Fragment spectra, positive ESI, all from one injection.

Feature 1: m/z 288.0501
> add_peak(95.0898, 99)
> add_peak(113.0576, 116)
> add_peak(140.1136, 100)
> add_peak(145.0560, 136)
> add_peak(153.0430, 164)
> add_peak(154.0674, 66)
> add_peak(159.0464, 61)
> add_peak(162.0591, 70)
> add_peak(170.0626, 104)
> add_peak(173.0215, 77)
> add_peak(178.0468, 93)
> add_peak(182.0531, 85)
> add_peak(189.0465, 114)
> add_peak(204.8537, 77)
> add_peak(213.1082, 91)
> add_peak(214.1144, 89)
> add_peak(225.0385, 68)
> add_peak(226.0508, 304) "C13H8NO3+ (loss of CH2O3)"
> add_peak(227.0200, 83)
> add_peak(242.0467, 1000) "C13H8NO4+ (loss of CH2O2)"
> add_peak(243.0526, 482)
> add_peak(246.0428, 110)
> add_peak(254.0443, 131)
> add_peak(260.1984, 65)
> add_peak(270.0402, 495) "C14H8NO5+ (loss of H2O)"
> add_peak(272.0612, 102)
> add_peak(274.0296, 68)
> add_peak(288.0461, 62)
Which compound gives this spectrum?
Ion C14H10NO6+, likely [M+H]+ of C14H9NO6; structure open. Estimated probability 0.79. Observed at 3.3 min.

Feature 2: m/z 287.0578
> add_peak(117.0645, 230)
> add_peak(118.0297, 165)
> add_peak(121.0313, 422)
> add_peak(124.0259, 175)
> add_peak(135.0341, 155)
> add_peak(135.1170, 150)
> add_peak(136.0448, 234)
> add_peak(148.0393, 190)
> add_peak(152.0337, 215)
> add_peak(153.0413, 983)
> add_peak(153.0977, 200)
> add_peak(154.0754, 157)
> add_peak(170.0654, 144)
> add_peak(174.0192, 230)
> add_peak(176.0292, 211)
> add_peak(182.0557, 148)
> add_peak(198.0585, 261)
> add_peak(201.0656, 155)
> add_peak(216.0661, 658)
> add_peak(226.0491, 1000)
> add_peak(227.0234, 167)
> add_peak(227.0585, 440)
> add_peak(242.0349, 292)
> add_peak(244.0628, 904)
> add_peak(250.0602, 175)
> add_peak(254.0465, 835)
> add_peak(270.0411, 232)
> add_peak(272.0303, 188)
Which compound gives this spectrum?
Ion formula C8H15O11+; adduct and structure open. Possibly formed in the source. Much of the strong signal is not assigned to this ion. Observed at 3.3 min.

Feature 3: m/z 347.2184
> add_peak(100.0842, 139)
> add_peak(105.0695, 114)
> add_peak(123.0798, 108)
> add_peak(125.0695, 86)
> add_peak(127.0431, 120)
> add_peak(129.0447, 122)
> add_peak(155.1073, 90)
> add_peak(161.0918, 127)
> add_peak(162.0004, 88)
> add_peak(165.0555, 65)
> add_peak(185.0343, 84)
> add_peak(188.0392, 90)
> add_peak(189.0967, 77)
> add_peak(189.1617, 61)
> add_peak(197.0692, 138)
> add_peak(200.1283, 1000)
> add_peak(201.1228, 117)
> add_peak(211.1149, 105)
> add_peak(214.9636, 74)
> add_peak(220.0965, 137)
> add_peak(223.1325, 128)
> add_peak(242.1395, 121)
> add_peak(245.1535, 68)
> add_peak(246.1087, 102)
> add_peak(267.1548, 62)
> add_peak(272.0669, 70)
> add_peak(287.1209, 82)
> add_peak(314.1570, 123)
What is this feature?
Low-mass fragments fit 155.1073 C9H15O2+, 105.0695 C8H9+. Observed at 3.8 min.

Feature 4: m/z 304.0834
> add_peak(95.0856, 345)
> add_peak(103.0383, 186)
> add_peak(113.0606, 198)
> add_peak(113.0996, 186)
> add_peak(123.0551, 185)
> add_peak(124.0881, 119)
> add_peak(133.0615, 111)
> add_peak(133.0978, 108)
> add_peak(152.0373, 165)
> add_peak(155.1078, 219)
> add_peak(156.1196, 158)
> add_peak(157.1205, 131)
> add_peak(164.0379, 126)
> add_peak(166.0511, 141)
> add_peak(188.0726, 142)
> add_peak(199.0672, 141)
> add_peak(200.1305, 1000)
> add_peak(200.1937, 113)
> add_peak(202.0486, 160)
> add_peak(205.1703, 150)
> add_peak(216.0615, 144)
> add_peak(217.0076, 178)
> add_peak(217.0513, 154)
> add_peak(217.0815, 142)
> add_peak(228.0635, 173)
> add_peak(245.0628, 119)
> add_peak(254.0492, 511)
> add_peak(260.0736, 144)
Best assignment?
Low-mass fragments fit 113.0606 C6H9O2+, 103.0383 C4H7O3+, 95.0856 C7H11+. Observed at 3.8 min.

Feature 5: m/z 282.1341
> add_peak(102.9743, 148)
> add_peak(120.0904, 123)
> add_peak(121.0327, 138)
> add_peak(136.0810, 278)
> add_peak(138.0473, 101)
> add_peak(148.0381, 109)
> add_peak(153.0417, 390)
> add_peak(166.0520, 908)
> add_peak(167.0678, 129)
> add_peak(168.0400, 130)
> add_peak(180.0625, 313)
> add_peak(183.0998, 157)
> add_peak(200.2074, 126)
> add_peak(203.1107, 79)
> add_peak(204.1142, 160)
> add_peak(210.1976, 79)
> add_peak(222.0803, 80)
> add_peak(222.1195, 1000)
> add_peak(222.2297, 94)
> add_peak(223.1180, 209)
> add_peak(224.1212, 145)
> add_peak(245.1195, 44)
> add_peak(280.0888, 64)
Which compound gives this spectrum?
Best ion formula, uncertain: C14H20NO5+. Much of the strong signal is not assigned to this ion. Observed at 4.4 min.

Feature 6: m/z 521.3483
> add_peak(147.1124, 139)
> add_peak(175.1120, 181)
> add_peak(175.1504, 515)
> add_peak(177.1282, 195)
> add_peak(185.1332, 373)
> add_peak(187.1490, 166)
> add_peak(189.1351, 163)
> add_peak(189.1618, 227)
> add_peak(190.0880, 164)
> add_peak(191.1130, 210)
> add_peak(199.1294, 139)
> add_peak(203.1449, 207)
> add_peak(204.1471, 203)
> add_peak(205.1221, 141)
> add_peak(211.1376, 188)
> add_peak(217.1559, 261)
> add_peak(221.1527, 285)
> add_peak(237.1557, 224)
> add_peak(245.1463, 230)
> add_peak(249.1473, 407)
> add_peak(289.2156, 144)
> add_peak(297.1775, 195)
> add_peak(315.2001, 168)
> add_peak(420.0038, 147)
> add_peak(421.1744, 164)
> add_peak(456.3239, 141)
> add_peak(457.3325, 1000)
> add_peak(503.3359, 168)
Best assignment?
Best ion formula, uncertain: C30H49O7+. This ion alone may not settle the call. Much of the strong signal is not assigned to this ion. Observed at 4.7 min.

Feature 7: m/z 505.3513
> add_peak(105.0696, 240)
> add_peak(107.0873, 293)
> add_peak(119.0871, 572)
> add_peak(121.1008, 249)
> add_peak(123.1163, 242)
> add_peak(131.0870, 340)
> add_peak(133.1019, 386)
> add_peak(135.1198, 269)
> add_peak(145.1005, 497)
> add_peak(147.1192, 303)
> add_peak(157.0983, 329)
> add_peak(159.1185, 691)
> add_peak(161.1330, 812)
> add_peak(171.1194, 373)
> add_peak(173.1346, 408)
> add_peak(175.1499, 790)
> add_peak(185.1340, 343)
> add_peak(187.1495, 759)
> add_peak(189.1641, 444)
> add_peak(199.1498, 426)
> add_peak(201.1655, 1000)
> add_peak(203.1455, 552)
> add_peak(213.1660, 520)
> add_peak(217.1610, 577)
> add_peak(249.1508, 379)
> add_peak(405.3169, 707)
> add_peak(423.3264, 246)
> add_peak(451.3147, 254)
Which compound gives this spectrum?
Ion formula C30H49O6+; adduct and structure open. This scan alone may not settle the call. Observed at 4.9 min.

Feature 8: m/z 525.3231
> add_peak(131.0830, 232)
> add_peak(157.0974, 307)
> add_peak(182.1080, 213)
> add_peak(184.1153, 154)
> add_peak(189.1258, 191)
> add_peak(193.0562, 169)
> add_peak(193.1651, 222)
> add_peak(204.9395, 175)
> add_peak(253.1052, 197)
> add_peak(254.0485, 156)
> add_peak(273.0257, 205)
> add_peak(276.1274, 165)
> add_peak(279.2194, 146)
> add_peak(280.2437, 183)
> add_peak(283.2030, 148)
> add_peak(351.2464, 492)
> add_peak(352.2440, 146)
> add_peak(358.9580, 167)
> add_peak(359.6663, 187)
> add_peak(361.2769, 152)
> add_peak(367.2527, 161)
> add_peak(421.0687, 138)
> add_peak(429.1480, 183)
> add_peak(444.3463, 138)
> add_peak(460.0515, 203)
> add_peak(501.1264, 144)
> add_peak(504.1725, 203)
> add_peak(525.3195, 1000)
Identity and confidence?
Best ion formula, uncertain: C30H46NaO6+. This ion alone may not settle the call. Much of the strong signal is not assigned to this ion. Observed at 5.0 min.

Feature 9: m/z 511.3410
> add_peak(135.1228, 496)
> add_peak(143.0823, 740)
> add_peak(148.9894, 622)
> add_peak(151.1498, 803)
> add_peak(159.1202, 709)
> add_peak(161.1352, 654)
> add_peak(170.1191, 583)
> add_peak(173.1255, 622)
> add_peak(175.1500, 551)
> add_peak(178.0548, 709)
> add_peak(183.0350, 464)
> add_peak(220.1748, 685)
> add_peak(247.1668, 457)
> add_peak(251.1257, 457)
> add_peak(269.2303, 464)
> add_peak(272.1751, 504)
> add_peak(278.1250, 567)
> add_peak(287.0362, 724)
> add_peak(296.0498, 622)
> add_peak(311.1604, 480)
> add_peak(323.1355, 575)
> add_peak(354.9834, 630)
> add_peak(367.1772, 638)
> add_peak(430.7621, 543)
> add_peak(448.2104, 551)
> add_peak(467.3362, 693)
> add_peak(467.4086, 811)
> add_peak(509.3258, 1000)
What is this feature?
Best ion formula, uncertain: C30H48NaO5+. This ion alone may not settle the call. Much of the strong signal is not assigned to this ion. Observed at 5.2 min.

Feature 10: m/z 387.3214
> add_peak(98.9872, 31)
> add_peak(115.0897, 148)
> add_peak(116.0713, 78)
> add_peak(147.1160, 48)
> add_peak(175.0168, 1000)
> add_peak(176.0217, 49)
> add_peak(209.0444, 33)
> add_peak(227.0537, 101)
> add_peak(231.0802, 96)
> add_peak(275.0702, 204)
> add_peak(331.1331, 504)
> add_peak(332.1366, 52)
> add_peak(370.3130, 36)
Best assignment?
Ion formula C21H43N2O4+; adduct and structure open. Observed at 5.3 min.

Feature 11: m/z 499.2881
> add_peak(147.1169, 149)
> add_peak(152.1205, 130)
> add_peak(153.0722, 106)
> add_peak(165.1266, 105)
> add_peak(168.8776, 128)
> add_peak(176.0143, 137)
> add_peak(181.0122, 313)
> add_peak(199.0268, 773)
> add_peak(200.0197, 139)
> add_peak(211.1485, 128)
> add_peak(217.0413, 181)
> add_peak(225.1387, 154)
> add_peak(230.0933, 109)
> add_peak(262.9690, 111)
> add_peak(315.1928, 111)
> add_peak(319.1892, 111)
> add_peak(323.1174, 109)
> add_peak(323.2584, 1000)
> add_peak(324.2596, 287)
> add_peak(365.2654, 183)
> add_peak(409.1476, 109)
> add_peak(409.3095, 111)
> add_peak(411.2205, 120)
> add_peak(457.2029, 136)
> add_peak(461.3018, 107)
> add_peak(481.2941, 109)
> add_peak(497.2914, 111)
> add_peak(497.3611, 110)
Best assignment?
Mass differences fit C6H8O6 to 323.2584. Low-mass fragments fit 147.1169 C11H15+. Observed at 5.7 min.

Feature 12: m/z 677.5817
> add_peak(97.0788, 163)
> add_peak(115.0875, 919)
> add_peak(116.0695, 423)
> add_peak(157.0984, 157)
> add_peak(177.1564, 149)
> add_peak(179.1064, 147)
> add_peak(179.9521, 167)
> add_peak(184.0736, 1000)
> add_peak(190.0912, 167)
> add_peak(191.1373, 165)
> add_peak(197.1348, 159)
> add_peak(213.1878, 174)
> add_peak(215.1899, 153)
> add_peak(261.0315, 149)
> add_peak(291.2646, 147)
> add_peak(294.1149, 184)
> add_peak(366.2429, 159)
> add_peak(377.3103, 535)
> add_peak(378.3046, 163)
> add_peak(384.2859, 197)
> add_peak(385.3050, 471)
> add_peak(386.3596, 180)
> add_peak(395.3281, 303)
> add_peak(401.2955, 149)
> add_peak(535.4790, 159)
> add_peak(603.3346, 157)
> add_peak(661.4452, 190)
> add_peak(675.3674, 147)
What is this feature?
Low-mass fragments fit 116.0695 C5H10NO2+, 115.0875 C5H11N2O+. Observed at 6.6 min.

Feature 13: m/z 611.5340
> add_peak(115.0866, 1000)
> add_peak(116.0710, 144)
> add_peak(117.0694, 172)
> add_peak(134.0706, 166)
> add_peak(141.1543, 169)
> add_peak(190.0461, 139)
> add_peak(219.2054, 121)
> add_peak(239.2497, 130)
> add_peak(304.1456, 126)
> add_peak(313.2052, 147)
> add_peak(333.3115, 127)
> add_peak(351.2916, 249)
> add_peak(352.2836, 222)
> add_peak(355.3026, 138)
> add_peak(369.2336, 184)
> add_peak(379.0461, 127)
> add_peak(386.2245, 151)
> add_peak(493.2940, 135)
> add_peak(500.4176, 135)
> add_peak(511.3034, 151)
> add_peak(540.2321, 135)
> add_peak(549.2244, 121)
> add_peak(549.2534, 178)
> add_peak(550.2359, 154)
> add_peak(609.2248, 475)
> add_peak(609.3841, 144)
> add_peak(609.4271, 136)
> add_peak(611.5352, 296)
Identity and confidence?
Low-mass fragments fit 116.0710 C5H10NO2+, 115.0866 C5H11N2O+. Observed at 6.7 min.

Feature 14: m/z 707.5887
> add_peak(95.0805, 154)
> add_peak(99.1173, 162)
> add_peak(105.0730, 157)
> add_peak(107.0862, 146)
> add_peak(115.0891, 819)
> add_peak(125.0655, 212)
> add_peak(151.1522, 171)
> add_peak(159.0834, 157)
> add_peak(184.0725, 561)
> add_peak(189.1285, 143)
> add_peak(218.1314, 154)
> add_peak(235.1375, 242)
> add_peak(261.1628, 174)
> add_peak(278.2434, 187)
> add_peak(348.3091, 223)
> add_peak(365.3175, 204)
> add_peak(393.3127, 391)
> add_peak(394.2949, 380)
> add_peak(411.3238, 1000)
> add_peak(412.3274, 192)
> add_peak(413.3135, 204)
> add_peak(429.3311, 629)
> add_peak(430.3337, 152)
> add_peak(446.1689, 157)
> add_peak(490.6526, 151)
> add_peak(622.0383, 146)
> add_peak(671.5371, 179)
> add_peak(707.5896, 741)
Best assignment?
Low-mass fragments fit 107.0862 C8H11+, 99.1173 C7H15+. Observed at 6.8 min.

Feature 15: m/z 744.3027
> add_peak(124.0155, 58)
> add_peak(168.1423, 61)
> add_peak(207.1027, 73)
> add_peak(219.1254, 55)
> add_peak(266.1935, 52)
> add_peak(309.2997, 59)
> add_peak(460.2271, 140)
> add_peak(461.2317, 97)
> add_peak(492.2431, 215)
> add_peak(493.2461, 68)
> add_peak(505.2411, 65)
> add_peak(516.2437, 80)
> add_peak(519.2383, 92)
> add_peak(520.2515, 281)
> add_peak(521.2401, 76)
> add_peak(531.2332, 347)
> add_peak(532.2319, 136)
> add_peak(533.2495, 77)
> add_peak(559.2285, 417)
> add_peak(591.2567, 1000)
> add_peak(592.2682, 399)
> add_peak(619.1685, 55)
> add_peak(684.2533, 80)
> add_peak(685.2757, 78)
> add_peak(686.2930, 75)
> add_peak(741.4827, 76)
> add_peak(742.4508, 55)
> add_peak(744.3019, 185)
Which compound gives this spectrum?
Formula candidates: C29H50N3O19+, score 0.13; C41H46NO12+, score 0.11. Observed at 7.0 min.

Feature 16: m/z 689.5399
> add_peak(114.0567, 158)
> add_peak(115.0887, 313)
> add_peak(137.0693, 694) "C5H10N2NaO+"
> add_peak(139.1149, 160)
> add_peak(141.0915, 162) "C8H13O2+"
> add_peak(149.1341, 222)
> add_peak(195.0880, 171)
> add_peak(231.1421, 167)
> add_peak(334.1598, 169)
> add_peak(335.2369, 178)
> add_peak(365.3357, 169) "C22H46NaO2+"
> add_peak(368.2614, 158)
> add_peak(375.3068, 388) "C28H39+"
> add_peak(394.2929, 196)
> add_peak(407.2930, 203) "C23H39N2O4+"
> add_peak(411.3210, 253)
> add_peak(435.1599, 190)
> add_peak(493.2945, 160)
> add_peak(549.4882, 1000)
> add_peak(550.5012, 612) "C38H64NO+"
> add_peak(552.2000, 166)
> add_peak(575.4506, 174)
> add_peak(576.4487, 196)
> add_peak(577.4609, 162)
> add_peak(651.2136, 192)
> add_peak(671.5201, 219)
> add_peak(672.5295, 238)
> add_peak(689.5455, 861) "precursor"
What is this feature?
Best ion formula, uncertain: C39H74N2NaO6+. This ion alone may not settle the call. Estimated probability 0.57. Observed at 7.2 min.

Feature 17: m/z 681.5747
> add_peak(95.0486, 64) "C6H7O+"
> add_peak(115.0483, 75)
> add_peak(115.0877, 1000) "C5H11N2O+"
> add_peak(116.0702, 147) "C5H10NO2+"
> add_peak(117.0760, 109)
> add_peak(141.0758, 94)
> add_peak(159.0791, 85) "C11H11O+"
> add_peak(179.1813, 66)
> add_peak(184.0869, 65)
> add_peak(189.1661, 70)
> add_peak(235.2019, 93) "C11H27N2O3+"
> add_peak(321.2959, 70)
> add_peak(339.2949, 146)
> add_peak(349.2892, 206) "C26H37+"
> add_peak(359.3028, 70)
> add_peak(367.3016, 125) "C26H39O+"
> add_peak(368.2911, 70)
> add_peak(377.3144, 67) "C23H41N2O2+"
> add_peak(378.3187, 70) "C20H44NO5+"
> add_peak(381.3214, 66)
> add_peak(385.3112, 678)
> add_peak(386.3092, 147)
> add_peak(403.3177, 266) "C21H43N2O5+"
> add_peak(411.3635, 70)
> add_peak(412.3709, 84)
> add_peak(417.3266, 83)
> add_peak(679.4292, 142)
> add_peak(681.5753, 710) "precursor"
What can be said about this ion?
Best ion formula, uncertain: C40H77N2O6+. This scan alone may not settle the call. Estimated probability 0.69. Observed at 7.5 min.
Chance of each structure for C40H76N2O6 [M+H]+: CCCCCCCCCCCCCC(CC(=O)NC(CCCN)C(=O)O)OC(=O)C(O)CCCCCCCCC1CC1CCCCCC 0.24 | CCCCCCCCCCCCCC(CC(=O)NC(CCCN)C(=O)O)OC(=O)CC(O)CCCCCCCC1CC1CCCCCC 0.20 | not listed 0.56

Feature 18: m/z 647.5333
> add_peak(109.1004, 81) "C8H13+"
> add_peak(115.0877, 1000) "C5H11N2O+"
> add_peak(116.0704, 178) "C5H10NO2+"
> add_peak(133.0979, 109) "C5H13N2O2+"
> add_peak(137.0673, 171)
> add_peak(141.0663, 213) "C6H9N2O2+"
> add_peak(159.0768, 85) "C6H11N2O3+"
> add_peak(237.2222, 148) "C16H29O+"
> add_peak(265.2591, 111)
> add_peak(305.2925, 68) "C20H37N2+"
> add_peak(333.2954, 139)
> add_peak(351.3004, 742) "C21H39N2O2+"
> add_peak(352.2864, 510) "C21H38NO3+"
> add_peak(369.2678, 63)
> add_peak(369.3120, 710)
> add_peak(370.3007, 62)
> add_peak(378.2985, 62) "C23H40NO3+"
> add_peak(387.3243, 193)
> add_peak(391.2933, 92) "C23H39N2O3+"
> add_peak(396.2702, 89)
> add_peak(396.3209, 78)
> add_peak(397.3454, 138)
> add_peak(478.2687, 56)
> add_peak(478.2879, 59)
> add_peak(590.3905, 141)
> add_peak(591.3986, 57)
> add_peak(633.5594, 91)
> add_peak(647.5341, 307) "precursor"
Annotation?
Best ion formula, uncertain: C39H71N2O5+. Estimated probability 0.64. Observed at 8.1 min.
Chance of each structure for C39H70N2O5 [M+H]+: CCC=CCC=CCC=CCCCCCCCC(=O)OC(CCCCCCCC)CCCCCCC(=O)NC(CCCN)C(=O)O 0.19 | not listed 0.81

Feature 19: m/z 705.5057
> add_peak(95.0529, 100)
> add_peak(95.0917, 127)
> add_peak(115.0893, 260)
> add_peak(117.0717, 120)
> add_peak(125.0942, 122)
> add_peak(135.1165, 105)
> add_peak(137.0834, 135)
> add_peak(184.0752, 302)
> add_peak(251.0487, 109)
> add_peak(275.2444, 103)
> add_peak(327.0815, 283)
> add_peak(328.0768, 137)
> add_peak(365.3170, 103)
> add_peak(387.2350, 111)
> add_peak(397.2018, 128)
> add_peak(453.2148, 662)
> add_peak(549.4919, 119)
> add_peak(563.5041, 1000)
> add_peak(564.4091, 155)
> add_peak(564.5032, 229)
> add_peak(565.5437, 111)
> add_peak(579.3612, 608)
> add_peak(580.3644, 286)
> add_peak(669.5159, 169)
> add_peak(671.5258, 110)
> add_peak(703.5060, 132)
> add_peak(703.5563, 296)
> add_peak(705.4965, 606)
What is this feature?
Low-mass fragments fit 135.1165 C10H15+. Observed at 8.1 min.

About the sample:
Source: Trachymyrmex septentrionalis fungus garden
MS platform: maXis
Study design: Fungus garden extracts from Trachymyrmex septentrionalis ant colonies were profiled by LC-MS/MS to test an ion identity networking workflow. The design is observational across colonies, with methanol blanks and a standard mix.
Sample metadata: extract: dichloromethane-methanol 2:1; method: reverse phase C18, ESI positive, maXis Q-TOF; latitude and longitude as deposited: 35.86 N, 78.76 W; material: fungus garden
Title: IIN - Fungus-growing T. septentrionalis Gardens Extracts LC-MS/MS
